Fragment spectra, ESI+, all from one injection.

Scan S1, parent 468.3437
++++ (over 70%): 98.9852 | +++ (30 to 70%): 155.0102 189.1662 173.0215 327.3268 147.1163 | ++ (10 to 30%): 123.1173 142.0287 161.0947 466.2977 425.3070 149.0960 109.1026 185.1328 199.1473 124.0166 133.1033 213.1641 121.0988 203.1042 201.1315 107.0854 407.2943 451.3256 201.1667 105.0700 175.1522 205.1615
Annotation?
Tentative composition C23H51NO6P+. This scan alone may not settle the call. Retention time: 6.6 min.

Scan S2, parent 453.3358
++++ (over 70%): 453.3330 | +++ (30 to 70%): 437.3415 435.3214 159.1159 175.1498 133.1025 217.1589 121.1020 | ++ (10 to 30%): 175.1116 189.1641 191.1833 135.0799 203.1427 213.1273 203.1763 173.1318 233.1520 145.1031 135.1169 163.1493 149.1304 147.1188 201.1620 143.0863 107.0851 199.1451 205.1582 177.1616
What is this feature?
By mass alone: 173.1318 C13H17+, 159.1159 C12H15+, 135.1169 C10H15+, 107.0851 C8H11+. Retention time: 6.7 min.

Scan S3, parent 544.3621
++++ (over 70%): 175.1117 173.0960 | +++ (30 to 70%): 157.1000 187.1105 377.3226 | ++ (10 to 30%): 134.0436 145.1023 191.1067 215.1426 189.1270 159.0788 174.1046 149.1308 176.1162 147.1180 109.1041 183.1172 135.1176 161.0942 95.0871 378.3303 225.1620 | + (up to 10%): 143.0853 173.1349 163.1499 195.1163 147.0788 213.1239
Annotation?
Tentative composition C32H50NO6+. This scan alone may not settle the call. Retention time: 6.7 min.

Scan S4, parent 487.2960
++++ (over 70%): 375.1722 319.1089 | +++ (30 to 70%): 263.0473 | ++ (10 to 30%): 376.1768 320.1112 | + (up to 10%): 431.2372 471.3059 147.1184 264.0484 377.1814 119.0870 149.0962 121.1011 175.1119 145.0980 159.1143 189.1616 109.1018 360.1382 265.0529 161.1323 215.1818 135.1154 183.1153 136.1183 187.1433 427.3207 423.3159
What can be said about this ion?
Tentatively CC(C)(C)c1cc2c(c(C(C)(C)C)c1)OP(=O)(O)Oc1c(cc(C(C)(C)C)cc1C(C)(C)C)C2 (C29H43O4P, [M+H]+). Retention time: 6.8 min.
Chance of each structure for C29H43O4P [M+H]+: CC(C)(C)c1cc2c(c(C(C)(C)C)c1)OP(=O)(O)Oc1c(cc(C(C)(C)C)cc1C(C)(C)C)C2 56% | none of these 44%
Peak formulas, by exact mass: m/z 375.1722 C21H28O4P+ (loss of C8H16) | m/z 319.1089 C17H20O4P+ (loss of C12H24) | m/z 263.0473 C13H12O4P+

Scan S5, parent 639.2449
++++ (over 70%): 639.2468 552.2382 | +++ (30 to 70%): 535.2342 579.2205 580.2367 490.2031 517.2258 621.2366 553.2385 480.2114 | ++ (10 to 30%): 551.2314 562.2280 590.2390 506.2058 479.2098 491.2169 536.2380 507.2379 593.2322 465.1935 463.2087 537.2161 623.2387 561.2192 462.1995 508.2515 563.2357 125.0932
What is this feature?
Likely formula C35H34N4O8 ([M+H]+, ion C35H35N4O8+). Retention time: 6.8 min.
Peak formulas, by exact mass: m/z 639.2468 C35H35N4O8+ precursor | m/z 621.2366 C35H33N4O7+ (loss of H2O) | m/z 579.2205 C33H31N4O6+ (loss of C2H4O2) | m/z 552.2382 C34H34NO6+ (loss of CHN3O2) | m/z 551.2314 C34H33NO6+• | m/z 537.2161 C33H31NO6+• | m/z 517.2258 C34H31NO4+• | m/z 506.2058 C31H28N3O4+ (loss of C4H7NO4) | m/z 491.2169 C28H31N2O6+ (loss of C7H4N2O2) | m/z 490.2031 C32H28NO4+ (loss of C3H7N3O4) | m/z 480.2114 C26H30N3O6+ (loss of C9H5NO2)

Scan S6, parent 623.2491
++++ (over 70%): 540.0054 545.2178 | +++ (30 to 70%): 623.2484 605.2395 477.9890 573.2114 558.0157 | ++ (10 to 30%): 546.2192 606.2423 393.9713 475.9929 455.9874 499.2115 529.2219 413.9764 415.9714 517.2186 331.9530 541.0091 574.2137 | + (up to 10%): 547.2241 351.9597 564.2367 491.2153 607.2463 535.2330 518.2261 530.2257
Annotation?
Likely formula C35H34N4O7 ([M+H]+, ion C35H35N4O7+). Retention time: 6.8 min.

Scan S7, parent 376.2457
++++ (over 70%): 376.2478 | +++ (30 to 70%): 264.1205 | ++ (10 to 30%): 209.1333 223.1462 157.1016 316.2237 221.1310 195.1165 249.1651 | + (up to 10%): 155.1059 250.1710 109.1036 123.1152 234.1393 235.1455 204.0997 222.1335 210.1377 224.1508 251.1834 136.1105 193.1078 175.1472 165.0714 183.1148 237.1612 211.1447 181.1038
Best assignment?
Tentative composition C20H35NNaO4+. This scan alone may not settle the call. Retention time: 6.9 min.

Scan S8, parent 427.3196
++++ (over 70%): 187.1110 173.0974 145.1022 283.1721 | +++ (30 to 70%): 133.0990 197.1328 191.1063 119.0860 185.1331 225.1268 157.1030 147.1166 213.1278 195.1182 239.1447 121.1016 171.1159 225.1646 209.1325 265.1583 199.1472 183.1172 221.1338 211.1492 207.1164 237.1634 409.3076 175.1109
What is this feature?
Tentative composition C28H43O3+. Retention time: 6.9 min.
Peak formulas, by exact mass: m/z 409.3076 C28H41O2+ (loss of H2O) | m/z 237.1634 C18H21+ (loss of C10H22O3) | m/z 225.1646 C17H21+ | m/z 225.1268 C16H17O+ | m/z 213.1278 C15H17O+ | m/z 209.1325 C16H17+ | m/z 207.1164 C16H15+ | m/z 199.1472 C15H19+ | m/z 197.1328 C15H17+ | m/z 191.1063 C12H15O2+ | m/z 187.1110 C13H15O+ | m/z 185.1331 C14H17+ | m/z 183.1172 C14H15+ | m/z 175.1109 C12H15O+ | m/z 171.1159 C13H15+ | m/z 147.1166 C11H15+ | m/z 121.1016 C9H13+ | m/z 119.0860 C9H11+

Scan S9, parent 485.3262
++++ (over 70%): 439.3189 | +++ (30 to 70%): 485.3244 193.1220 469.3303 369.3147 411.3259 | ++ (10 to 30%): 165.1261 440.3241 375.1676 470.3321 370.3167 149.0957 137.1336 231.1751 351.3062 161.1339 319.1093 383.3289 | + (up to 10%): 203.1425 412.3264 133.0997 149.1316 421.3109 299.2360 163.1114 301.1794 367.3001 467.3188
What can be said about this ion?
Likely formula C30H44O5 ([M+H]+, ion C30H45O5+). Retention time: 6.9 min.
Chance of each structure for C30H44O5 [M+H]+: CC1(C(=O)O)CCC2(C)CCC3(C)C(=CC(=O)C4C5(C)CCCC(C)(C(=O)O)C5CCC43C)C2C1 10% | C=C(C)C1CCC2(C(=O)O)CCC3(C)C(CCC4C5(C)CC(=O)OC(=O)C(C)(C)C5CCC43C)C12 6% | none of these 84%
Peak formulas, by exact mass: m/z 485.3244 C30H45O5+ precursor | m/z 439.3189 C29H43O3+ (loss of CH2O2) | m/z 421.3109 C29H41O2+ (loss of CH2O2 + H2O) | m/z 411.3259 C28H43O2+ (loss of C2H2O3) | m/z 383.3289 C27H43O+ (loss of C3H2O4) | m/z 369.3147 C26H41O+ (loss of C4H4O4) | m/z 367.3001 C26H39O+ (loss of C4H6O4) | m/z 351.3062 C26H39+ (loss of C4H6O5) | m/z 301.1794 C19H25O3+ (loss of C11H20O2) | m/z 299.2360 C21H31O+ (loss of C9H14O4) | m/z 231.1751 C16H23O+ | m/z 203.1425 C14H19O+ | m/z 193.1220 C12H17O2+ | m/z 163.1114 C11H15O+ | m/z 149.1316 C11H17+ | m/z 149.0957 C10H13O+

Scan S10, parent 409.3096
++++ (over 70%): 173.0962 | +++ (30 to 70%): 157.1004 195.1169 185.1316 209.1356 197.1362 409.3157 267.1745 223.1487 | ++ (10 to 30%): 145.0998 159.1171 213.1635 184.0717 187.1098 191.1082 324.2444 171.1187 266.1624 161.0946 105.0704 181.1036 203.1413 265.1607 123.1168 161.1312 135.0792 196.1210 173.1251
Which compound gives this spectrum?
Ion formula C28H41O2+; adduct and structure open. Retention time: 6.9 min.

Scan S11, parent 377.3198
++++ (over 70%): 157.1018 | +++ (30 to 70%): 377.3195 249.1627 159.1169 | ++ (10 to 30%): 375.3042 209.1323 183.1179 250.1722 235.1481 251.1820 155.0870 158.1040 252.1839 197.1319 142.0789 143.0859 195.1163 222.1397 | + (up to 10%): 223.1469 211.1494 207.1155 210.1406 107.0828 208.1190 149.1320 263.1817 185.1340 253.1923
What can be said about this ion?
Tentative composition C28H41+. This scan alone may not settle the call. Retention time: 7.0 min.
Peak formulas, by exact mass: m/z 377.3195 C28H41+ precursor | m/z 250.1722 C19H22+• | m/z 249.1627 C19H21+ (loss of C9H20) | m/z 235.1481 C18H19+ (loss of C10H22) | m/z 223.1469 C17H19+ (loss of C11H22) | m/z 222.1397 C17H18+• | m/z 209.1323 C16H17+ (loss of C12H24) | m/z 197.1319 C15H17+ (loss of C13H24) | m/z 195.1163 C15H15+ (loss of C13H26) | m/z 159.1169 C12H15+ | m/z 157.1018 C12H13+ | m/z 149.1320 C11H17+ | m/z 143.0859 C11H11+

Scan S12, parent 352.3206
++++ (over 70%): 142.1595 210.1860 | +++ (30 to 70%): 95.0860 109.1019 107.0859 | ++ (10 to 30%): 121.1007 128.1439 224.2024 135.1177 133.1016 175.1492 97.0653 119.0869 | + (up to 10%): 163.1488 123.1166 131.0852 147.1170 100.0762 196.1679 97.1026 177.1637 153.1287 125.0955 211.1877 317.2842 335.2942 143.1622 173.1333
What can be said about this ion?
Ion formula C22H42NO2+; adduct and structure open. This scan alone may not settle the call. Retention time: 7.0 min.
Peak formulas, by exact mass: m/z 335.2942 C22H39O2+ (loss of NH3) | m/z 317.2842 C22H37O+ (loss of H2O + NH3) | m/z 210.1860 C13H24NO+ (loss of C9H18O) | m/z 177.1637 C13H21+ (loss of C9H21NO2) | m/z 173.1333 C13H17+ (loss of C9H25NO2) | m/z 163.1488 C12H19+ (loss of C10H23NO2) | m/z 147.1170 C11H15+ | m/z 135.1177 C10H15+ | m/z 133.1016 C10H13+ | m/z 131.0852 C10H11+ | m/z 125.0955 C8H13O+ | m/z 123.1166 C9H15+ | m/z 121.1007 C9H13+ | m/z 109.1019 C8H13+ | m/z 107.0859 C8H11+ | m/z 97.0653 C6H9O+ | m/z 95.0860 C7H11+

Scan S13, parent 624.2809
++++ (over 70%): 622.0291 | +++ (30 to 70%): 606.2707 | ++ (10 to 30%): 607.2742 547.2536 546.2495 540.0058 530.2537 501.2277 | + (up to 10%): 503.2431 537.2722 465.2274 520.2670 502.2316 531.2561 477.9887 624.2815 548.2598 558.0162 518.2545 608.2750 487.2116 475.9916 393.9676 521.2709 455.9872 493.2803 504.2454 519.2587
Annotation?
Tentative composition C35H38N5O6+. Another ion of the same compound would help confirm this. Retention time: 7.0 min.

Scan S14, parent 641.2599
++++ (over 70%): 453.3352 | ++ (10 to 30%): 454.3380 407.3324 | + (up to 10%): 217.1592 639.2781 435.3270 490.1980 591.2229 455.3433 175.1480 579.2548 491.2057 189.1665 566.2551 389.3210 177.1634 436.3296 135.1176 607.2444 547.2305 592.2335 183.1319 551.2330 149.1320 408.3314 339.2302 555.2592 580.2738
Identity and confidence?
Tentative composition C35H37N4O8+. This scan alone may not settle the call. Some main peaks are unassigned, so the spectrum may be mixed. Retention time: 7.0 min.

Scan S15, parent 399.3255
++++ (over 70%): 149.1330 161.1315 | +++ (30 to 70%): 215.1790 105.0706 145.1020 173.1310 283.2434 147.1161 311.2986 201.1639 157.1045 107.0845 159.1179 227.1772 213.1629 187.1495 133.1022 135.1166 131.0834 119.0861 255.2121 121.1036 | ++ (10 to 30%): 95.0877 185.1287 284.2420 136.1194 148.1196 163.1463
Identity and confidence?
Ion formula C27H43O2+; adduct and structure open. Retention time: 7.1 min.

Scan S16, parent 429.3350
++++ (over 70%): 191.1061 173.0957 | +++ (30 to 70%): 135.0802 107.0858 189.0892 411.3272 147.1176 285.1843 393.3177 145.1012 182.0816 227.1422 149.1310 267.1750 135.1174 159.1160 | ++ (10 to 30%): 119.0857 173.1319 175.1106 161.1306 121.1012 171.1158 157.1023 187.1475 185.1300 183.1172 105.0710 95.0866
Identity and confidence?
Likely formula C28H44O3 ([M+H]+, ion C28H45O3+). Retention time: 7.2 min.
Peak formulas, by exact mass: m/z 411.3272 C28H43O2+ (loss of H2O) | m/z 285.1843 C19H25O2+ (loss of C9H20O) | m/z 227.1422 C16H19O+ | m/z 191.1061 C12H15O2+ | m/z 187.1475 C14H19+ | m/z 183.1172 C14H15+ | m/z 175.1106 C12H15O+ | m/z 173.1319 C13H17+ | m/z 173.0957 C12H13O+ | m/z 171.1158 C13H15+ | m/z 159.1160 C12H15+ | m/z 147.1176 C11H15+ | m/z 145.1012 C11H13+ | m/z 135.1174 C10H15+ | m/z 135.0802 C9H11O+ | m/z 121.1012 C9H13+ | m/z 119.0857 C9H11+ | m/z 107.0858 C8H11+

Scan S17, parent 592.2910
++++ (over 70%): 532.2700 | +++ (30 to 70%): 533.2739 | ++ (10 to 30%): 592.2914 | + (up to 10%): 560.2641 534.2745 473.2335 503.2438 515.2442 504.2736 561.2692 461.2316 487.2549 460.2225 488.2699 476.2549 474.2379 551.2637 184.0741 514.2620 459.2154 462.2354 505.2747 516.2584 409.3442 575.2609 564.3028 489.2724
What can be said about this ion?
Likely formula C35H37N5O4 ([M+H]+, ion C35H38N5O4+). Class: Tetrapyrroles and derivatives. Retention time: 7.2 min.
Peak formulas, by exact mass: m/z 592.2914 C35H38N5O4+ precursor | m/z 560.2641 C34H34N5O3+ (loss of CH4O) | m/z 532.2700 C33H34N5O2+ (loss of C2H4O2) | m/z 503.2438 C32H31N4O2+ (loss of C3H7NO2) | m/z 473.2335 C31H29N4O+ (loss of C4H9NO3)

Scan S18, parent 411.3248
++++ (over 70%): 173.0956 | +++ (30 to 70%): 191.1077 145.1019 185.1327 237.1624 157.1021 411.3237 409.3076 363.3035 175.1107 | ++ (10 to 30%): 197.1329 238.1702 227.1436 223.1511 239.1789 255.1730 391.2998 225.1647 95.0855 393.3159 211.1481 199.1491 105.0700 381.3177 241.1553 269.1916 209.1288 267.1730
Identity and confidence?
Tentative composition C28H43O2+. Class: Steroids and steroid derivatives. Retention time: 7.2 min.
Peak formulas, by exact mass: m/z 411.3237 C28H43O2+ precursor | m/z 393.3159 C28H41O+ (loss of H2O) | m/z 363.3035 C27H39+ (loss of CH4O2) | m/z 267.1730 C19H23O+ (loss of C9H20O) | m/z 255.1730 C18H23O+ (loss of C10H20O) | m/z 239.1789 C18H23+ (loss of C10H20O2) | m/z 238.1702 C18H22+• | m/z 237.1624 C18H21+ (loss of C10H22O2) | m/z 227.1436 C16H19O+ (loss of C12H24O) | m/z 225.1647 C17H21+ (loss of C11H22O2) | m/z 211.1481 C16H19+ | m/z 197.1329 C15H17+ | m/z 185.1327 C14H17+ | m/z 175.1107 C12H15O+ | m/z 173.0956 C12H13O+ | m/z 145.1019 C11H13+ | m/z 105.0700 C8H9+ | m/z 95.0855 C7H11+

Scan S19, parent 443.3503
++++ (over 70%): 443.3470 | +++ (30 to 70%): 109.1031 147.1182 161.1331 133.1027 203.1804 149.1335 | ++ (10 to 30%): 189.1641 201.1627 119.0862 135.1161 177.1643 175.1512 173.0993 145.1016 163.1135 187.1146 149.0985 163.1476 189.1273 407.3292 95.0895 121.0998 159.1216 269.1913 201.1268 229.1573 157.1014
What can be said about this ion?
Losses from the precursor: 2 H2O to 407.3292. By mass alone: 163.1476 C12H19+, 161.1331 C12H17+, 157.1014 C12H13+, 145.1016 C11H13+, 135.1161 C10H15+, 119.0862 C9H11+. Retention time: 7.3 min.

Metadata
Organism or sample type: Atta texana
Acquired on: maXis
Study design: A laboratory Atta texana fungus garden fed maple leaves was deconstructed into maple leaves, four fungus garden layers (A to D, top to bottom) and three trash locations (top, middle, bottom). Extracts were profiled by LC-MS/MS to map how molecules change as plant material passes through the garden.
Material: ant trash material
Method: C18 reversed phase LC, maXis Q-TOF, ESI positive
Extract: dichloromethane-methanol (2:1)
Setting: trash location TT
Data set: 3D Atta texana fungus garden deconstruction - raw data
